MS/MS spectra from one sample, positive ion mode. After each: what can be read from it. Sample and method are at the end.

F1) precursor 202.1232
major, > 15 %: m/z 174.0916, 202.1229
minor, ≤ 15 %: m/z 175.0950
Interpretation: [M+H]+ of C13H15NO; best candidate, uncertain: 6-ethoxy-2,4-dimethylquinoline, CCOc1ccc2nc(C)cc(C)c2c1. Retention 388 s.
Peak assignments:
- 202.1229 precursor
- 174.0916 C11H12NO+ (C2H4 lost)
Ranked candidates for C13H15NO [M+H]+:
- 66% 6-ethoxy-2,4-dimethylquinoline, CCOc1ccc2nc(C)cc(C)c2c1
- 34% something else

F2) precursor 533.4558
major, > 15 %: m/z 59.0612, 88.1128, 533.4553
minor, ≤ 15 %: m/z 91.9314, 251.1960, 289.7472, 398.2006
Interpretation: Ion formula C32H62NaO4+; adduct and structure open. This ion alone may not settle the call. Retention 381 s.

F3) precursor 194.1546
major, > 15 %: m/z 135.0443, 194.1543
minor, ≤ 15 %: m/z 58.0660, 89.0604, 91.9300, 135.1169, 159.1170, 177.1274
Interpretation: Ion C12H20NO+, likely [M+H]+ of C12H19NO; structure open. Retention 379 s.

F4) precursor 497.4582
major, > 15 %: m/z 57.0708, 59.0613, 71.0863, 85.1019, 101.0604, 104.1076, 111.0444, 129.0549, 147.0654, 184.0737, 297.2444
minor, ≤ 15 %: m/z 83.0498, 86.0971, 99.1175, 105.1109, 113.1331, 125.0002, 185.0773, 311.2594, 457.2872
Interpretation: Fragments with one fitting formula: 113.1331 C8H17+, 104.1076 C5H14NO+, 99.1175 C7H15+, 86.0971 C5H12N+, 85.1019 C6H13+, 71.0863 C5H11+, 59.0613 C2H7N2+, 57.0708 C4H9+. Commonly read as 104.1076 (choline), though other structures fit. Retention 383 s.

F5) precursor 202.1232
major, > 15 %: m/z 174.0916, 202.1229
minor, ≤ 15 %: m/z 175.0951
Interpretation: [M+H]+ of C13H15NO; best candidate, uncertain: 6-ethoxy-2,4-dimethylquinoline, CCOc1ccc2nc(C)cc(C)c2c1. Retention 379 s.
Peak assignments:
- 202.1229 precursor
- 174.0916 C11H12NO+ (C2H4 lost)
Ranked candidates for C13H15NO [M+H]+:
- 66% 6-ethoxy-2,4-dimethylquinoline, CCOc1ccc2nc(C)cc(C)c2c1
- 34% something else

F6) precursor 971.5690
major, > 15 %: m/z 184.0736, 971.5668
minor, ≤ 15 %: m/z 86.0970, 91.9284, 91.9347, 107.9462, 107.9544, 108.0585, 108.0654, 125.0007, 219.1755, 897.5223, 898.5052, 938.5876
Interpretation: Fragments with one fitting formula: 108.0654 C3H10NO3+, 86.0970 C5H12N+. Retention 385 s.

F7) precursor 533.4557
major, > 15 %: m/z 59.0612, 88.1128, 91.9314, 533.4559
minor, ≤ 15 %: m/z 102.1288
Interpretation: Ion formula C32H62NaO4+; adduct and structure open. This ion alone may not settle the call. Much of the strong signal is not assigned to this ion. Retention 390 s.

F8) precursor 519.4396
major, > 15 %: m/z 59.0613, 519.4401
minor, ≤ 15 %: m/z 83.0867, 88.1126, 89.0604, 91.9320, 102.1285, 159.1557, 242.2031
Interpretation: Ion formula C31H60NaO4+; adduct and structure open. This ion alone may not settle the call. Retention 382 s.

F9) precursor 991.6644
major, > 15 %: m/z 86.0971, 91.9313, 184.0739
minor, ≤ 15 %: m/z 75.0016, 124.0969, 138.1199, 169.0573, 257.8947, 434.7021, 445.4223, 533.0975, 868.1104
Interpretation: Tentatively the lipid LPC 16:0 or its isomer PC O-16:0 (C24H50NO7P, [2M+H]+). This ion alone may not settle the call. Retention 384 s.
Peak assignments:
- 184.0739 C5H15NO4P+
- 86.0971 C5H12N+

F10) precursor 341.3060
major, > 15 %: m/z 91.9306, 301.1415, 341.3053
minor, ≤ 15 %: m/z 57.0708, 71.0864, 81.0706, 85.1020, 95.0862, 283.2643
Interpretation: Ion formula C21H41O3+; adduct and structure open. Much of the strong signal is not assigned to this ion. Retention 384 s.

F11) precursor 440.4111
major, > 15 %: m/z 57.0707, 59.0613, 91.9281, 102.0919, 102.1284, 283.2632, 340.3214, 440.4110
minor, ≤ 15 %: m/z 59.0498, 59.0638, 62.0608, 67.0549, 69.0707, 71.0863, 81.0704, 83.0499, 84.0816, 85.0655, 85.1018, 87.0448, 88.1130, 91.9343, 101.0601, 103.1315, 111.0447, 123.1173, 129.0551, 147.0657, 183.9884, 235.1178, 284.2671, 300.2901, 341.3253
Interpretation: Ion C27H54NO3+, likely [M+H]+ of C27H53NO3; structure open. A better scan would help confirm this. Retention 382 s.
Peak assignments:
- 440.4110 precursor
- 340.3214 C21H42NO2+ (C6H12O lost)
- 300.2901 C18H38NO2+ (C9H16O lost)
- 283.2632 C18H35O2+ (C9H19NO lost)
- 129.0551 C6H9O3+
- 123.1173 C9H15+
- 111.0447 C6H7O2+
- 102.1284 C6H16N+
- 102.0919 C5H12NO+
- 101.0601 C5H9O2+
- 88.1130 C5H14N+
- 87.0448 C4H7O2+
- 85.1018 C6H13+
- 85.0655 C5H9O+
- 84.0816 C5H10N+
- 83.0499 C5H7O+
- 81.0704 C6H9+
- 71.0863 C5H11+
- 69.0707 C5H9+
- 67.0549 C5H7+
- 62.0608 C2H8NO+
- 59.0498 C3H7O+
- 57.0707 C4H9+
Ranked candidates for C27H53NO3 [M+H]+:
- 18% CCCCCCCCCCCCCCCC(=O)OCCN1C(C)(C)CC(O)CC1(C)C (in silico)
- 82% something else

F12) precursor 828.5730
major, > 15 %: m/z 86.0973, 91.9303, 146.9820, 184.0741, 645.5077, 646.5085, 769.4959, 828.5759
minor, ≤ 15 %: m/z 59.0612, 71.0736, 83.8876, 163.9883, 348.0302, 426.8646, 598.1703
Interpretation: Tentatively the lipid PC 35:1;O2 (C43H84NO10P, [M+Na]+). Retention 391 s.
Peak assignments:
- 828.5759 precursor
- 146.9820 C2H5NaO4P+
- 86.0973 C5H12N+

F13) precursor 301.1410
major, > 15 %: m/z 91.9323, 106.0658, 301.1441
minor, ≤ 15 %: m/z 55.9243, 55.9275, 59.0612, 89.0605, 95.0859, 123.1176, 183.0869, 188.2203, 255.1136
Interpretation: Fragments with one fitting formula: 123.1176 C9H15+, 106.0658 C7H8N+, 95.0859 C7H11+, 89.0605 C4H9O2+, 59.0612 C2H7N2+. Commonly read as 89.0605 (polyethylene glycol unit), though other structures fit. Retention 392 s.

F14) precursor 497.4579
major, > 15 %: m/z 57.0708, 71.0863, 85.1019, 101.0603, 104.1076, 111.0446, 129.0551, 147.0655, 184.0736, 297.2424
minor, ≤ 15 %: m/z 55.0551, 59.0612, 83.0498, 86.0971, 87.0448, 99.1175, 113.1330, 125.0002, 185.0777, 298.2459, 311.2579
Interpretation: Fragments with one fitting formula: 113.1330 C8H17+, 104.1076 C5H14NO+, 99.1175 C7H15+, 86.0971 C5H12N+, 85.1019 C6H13+, 71.0863 C5H11+, 59.0612 C2H7N2+, 57.0708 C4H9+, 55.0551 C4H7+. Commonly read as 104.1076 (choline), though other structures fit. Retention 374 s.

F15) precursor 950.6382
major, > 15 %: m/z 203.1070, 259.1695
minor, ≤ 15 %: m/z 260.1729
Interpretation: Ion formula probably C56H88NO11+. Retention 385 s.
Peak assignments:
- 259.1695 C17H23O2+
- 203.1070 C13H15O2+

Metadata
Source: Homo sapiens
MS platform: Q-Exactive
Preparation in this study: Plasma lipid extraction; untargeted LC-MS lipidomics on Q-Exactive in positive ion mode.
Clinical group: normal control
Method: positive mode LC-MS, Q-Exactive
Material: plasma
Data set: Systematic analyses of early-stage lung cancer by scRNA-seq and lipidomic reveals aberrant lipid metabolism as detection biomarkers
